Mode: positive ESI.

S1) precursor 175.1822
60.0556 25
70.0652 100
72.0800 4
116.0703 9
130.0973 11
No annotation. Observed at 0.4 min.

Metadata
Organism or sample type: Thapsia garganica
Preparation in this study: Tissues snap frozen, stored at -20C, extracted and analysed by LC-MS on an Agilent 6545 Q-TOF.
Data set: Thapsia Chemical Defense
Repository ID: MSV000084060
